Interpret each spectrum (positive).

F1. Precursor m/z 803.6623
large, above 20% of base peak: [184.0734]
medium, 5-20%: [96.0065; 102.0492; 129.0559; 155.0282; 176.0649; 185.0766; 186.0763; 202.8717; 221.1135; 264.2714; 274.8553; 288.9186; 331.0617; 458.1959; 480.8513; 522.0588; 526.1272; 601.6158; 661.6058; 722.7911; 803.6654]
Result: Best ion formula, uncertain: C45H92N2O7P+. Observed at 7.0 min.

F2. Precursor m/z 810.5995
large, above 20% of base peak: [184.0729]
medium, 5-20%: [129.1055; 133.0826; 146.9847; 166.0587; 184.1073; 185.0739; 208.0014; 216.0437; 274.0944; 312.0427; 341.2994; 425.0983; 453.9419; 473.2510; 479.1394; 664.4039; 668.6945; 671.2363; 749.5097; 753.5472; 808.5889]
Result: Probably PC 38:4, C46H84NO8P, as [M+H]+. Observed at 7.2 min.
Annotated peaks: m/z 146.9847 C4H4O4P+

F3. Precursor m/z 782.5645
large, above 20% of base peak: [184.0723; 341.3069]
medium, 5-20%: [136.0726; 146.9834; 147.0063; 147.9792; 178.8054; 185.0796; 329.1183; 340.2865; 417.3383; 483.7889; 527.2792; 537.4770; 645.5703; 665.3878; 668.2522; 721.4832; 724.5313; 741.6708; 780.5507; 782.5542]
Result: A weak lead: PC 36:4, C44H80NO8P, [M+H]+. Observed at 7.2 min.
Annotated peaks: m/z 724.5313 C41H75NO7P+; m/z 527.2792 C27H44O8P+; m/z 185.0796 C9H13O4+; m/z 147.9792 C3H3NO4P+; m/z 146.9834 C4H4O4P+

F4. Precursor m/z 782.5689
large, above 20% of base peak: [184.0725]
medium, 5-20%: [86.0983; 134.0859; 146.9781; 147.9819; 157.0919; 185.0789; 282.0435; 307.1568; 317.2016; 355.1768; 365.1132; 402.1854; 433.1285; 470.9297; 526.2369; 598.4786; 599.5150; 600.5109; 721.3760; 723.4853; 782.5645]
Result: Probably PC 36:4, C44H80NO8P, as [M+H]+. Observed at 7.3 min.
Annotated peaks: m/z 782.5645 C44H81NO8P+ (precursor); m/z 185.0789 C9H13O4+

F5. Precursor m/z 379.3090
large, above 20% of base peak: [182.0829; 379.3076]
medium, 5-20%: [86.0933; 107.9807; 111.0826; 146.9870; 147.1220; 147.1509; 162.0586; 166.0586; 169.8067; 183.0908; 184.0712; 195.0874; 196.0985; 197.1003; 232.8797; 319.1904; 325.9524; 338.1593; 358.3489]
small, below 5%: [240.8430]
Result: Best ion formula, uncertain: C24H40N2Na+. A better scan would help confirm this. Observed at 7.9 min.

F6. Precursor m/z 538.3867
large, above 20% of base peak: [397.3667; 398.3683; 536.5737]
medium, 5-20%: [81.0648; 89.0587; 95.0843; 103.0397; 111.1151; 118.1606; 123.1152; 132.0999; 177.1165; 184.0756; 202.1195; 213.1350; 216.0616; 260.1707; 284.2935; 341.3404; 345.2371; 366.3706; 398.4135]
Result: Best ion formula, uncertain: C27H57NO7P+. Class: Glycerophospholipids. Observed at 8.7 min.
Annotated peaks: m/z 397.3667 C25H49O3+; m/z 366.3706 C24H48NO+; m/z 341.3404 C22H45O2+; m/z 284.2935 C18H38NO+; m/z 216.0616 C5H15NO6P+; m/z 123.1152 C9H15+; m/z 111.1151 C8H15+; m/z 103.0397 C4H7O3+; m/z 95.0843 C7H11+

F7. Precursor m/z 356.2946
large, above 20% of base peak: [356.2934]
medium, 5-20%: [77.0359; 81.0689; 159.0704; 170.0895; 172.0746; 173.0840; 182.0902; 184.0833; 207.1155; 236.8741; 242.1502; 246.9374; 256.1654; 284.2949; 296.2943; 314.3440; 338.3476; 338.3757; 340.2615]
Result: Best ion formula, uncertain: C24H38NO+. A better scan would help confirm this. Observed at 8.7 min.

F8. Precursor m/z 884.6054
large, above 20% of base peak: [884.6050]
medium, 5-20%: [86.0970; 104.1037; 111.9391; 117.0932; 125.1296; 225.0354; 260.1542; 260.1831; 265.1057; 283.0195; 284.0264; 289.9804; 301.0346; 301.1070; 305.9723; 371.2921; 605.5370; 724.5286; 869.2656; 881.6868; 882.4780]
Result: Probably Hex2Cer 34:1;O2, C46H87NO13, as [M+Na]+. Another ion of the same compound would help confirm this. Observed at 10.4 min.
Annotated peaks: m/z 884.6050 C46H87NNaO13+ (precursor); m/z 605.5370 C35H73O7+; m/z 301.1070 C17H17O5+; m/z 284.0264 C7H10NO11+; m/z 260.1831 C13H26NO4+; m/z 225.0354 C8H10NaO6+; m/z 86.0970 C5H12N+

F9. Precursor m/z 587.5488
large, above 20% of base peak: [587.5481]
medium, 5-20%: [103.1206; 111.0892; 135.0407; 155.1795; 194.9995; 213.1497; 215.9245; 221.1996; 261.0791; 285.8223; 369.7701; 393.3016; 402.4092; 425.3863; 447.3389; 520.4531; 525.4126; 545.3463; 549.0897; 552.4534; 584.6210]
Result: Ion formula C36H72N2NaO2+; adduct and structure open. Another ion of the same compound would help confirm this. Observed at 10.5 min.

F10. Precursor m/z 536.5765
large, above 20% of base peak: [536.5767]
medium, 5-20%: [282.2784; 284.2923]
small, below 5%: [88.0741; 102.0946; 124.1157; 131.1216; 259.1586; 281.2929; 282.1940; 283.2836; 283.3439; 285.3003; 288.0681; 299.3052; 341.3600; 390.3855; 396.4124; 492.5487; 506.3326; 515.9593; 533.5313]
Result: Best ion formula, uncertain: C36H74NO+. A better scan would help confirm this. Observed at 10.6 min.
Structure candidates for C36H73NO [M+H]+, most likely first: 19% N-octadecyloctadecan-1-imine oxide, CCCCCCCCCCCCCCCCCC=[N+]([O-])CCCCCCCCCCCCCCCCCC; 13% N-octadecyloctadecanamide, CCCCCCCCCCCCCCCCCCNC(=O)CCCCCCCCCCCCCCCCC; 6% 16-methyl-N-(16-methylheptadecyl)heptadecanamide, CC(C)CCCCCCCCCCCCCCCNC(=O)CCCCCCCCCCCCCCC(C)C; 62% not listed
Annotated peaks: m/z 536.5767 C36H74NO+ (precursor); m/z 492.5487 C34H70N+; m/z 284.2923 C18H38NO+; m/z 282.2784 C18H36NO+; m/z 88.0741 C4H10NO+

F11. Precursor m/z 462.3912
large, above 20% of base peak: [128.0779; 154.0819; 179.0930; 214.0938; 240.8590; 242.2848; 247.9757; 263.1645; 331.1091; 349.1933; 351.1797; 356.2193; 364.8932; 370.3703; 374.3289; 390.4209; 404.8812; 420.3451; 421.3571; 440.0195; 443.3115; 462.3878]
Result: Best ion formula, uncertain: C27H53NNaO3+. Another ion of the same compound would help confirm this. Much of the strong signal is not assigned to this ion. Observed at 10.6 min.

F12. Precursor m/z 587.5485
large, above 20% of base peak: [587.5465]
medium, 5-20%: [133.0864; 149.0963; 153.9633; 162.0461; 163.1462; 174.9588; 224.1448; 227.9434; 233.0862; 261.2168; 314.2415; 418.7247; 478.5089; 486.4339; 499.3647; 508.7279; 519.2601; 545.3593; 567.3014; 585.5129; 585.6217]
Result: Ion formula C36H72N2NaO2+; adduct and structure open. Another ion of the same compound would help confirm this. Observed at 11.1 min.

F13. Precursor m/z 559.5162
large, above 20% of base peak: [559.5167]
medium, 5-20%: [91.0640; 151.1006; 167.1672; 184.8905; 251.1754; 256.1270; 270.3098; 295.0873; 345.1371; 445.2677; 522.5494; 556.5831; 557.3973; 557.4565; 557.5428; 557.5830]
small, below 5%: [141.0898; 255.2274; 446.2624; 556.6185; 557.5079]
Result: Best ion formula, uncertain: C34H68N2NaO2+. Another ion of the same compound would help confirm this. Observed at 11.1 min.

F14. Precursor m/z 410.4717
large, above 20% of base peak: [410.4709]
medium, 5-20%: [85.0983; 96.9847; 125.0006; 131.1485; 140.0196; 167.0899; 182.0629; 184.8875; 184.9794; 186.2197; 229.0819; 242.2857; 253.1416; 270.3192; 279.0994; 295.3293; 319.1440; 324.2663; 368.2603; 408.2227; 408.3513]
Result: Best ion formula, uncertain: C28H60N+. Observed at 11.2 min.

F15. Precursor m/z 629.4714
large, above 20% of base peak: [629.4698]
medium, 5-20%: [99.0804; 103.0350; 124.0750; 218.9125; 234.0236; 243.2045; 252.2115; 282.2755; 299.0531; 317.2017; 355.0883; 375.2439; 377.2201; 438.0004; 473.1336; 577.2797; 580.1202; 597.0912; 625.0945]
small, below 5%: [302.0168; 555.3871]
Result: Best ion formula, uncertain: C37H66NaO6+. Another ion of the same compound would help confirm this. Observed at 11.2 min.

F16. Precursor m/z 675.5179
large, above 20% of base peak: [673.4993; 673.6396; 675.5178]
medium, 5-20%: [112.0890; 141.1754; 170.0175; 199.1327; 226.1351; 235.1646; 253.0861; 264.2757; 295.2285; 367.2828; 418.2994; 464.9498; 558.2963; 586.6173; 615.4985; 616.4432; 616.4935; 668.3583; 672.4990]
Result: Neutral losses: C3H9N to 616.4432, C2H4O2 to 615.4985. Observed at 11.3 min.

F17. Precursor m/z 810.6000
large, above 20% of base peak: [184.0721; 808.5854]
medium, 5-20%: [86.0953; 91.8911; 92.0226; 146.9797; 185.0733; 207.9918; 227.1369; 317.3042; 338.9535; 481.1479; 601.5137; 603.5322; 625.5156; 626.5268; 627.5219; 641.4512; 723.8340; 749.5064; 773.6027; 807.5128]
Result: Ion C46H85NO8P+, likely [M+H]+ of C46H84NO8P; structure open. Class: Glycerophospholipids. Observed at 11.9 min.
Annotated peaks: m/z 641.4512 C36H66O7P+; m/z 603.5322 C39H71O4+; m/z 317.3042 C19H41O3+; m/z 86.0953 C5H12N+

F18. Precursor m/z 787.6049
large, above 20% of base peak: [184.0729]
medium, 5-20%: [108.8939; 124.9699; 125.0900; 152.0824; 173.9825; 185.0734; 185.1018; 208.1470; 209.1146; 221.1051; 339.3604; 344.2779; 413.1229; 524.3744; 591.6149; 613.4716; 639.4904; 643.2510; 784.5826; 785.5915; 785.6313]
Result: Best ion formula, uncertain: C44H85NO8P+. What was isolated is the M+1 isotope of that ion. Observed at 12.0 min.

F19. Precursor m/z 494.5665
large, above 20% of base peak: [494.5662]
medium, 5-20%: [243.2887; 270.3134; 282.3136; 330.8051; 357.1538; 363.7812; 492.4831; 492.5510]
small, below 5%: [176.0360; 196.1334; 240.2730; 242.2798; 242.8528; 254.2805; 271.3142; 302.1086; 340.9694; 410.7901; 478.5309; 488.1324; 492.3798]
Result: Best ion formula, uncertain: C34H72N+. Observed at 12.1 min.

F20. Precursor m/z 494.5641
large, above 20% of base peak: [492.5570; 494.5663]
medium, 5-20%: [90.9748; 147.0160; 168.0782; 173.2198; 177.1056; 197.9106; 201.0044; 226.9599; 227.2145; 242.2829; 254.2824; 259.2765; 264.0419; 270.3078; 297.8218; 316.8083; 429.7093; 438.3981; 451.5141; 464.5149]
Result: Best ion formula, uncertain: C34H72N+. A better scan would help confirm this. Observed at 12.6 min.

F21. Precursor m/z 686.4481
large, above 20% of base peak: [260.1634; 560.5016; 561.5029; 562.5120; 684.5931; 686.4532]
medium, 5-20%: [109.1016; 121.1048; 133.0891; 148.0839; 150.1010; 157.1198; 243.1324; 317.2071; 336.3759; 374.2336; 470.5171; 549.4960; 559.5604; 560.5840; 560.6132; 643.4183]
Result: By mass alone: 109.1016 C8H13+. Observed at 12.6 min.

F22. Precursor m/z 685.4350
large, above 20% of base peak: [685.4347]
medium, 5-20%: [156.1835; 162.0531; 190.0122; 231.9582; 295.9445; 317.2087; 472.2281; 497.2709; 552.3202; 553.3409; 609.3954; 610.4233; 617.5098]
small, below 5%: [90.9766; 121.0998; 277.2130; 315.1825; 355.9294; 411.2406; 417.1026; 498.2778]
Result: Best ion formula, uncertain: C42H63NaO4P+. Another ion of the same compound would help confirm this. Observed at 12.9 min.

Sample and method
Species named by the depositors: Homo sapiens
Instrument: maXis
Preparation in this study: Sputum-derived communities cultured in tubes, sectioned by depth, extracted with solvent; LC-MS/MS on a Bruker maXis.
Run details: material: sputum culture section
Dataset: 3D WinCF Tubes
Keywords: cystic fibrosis
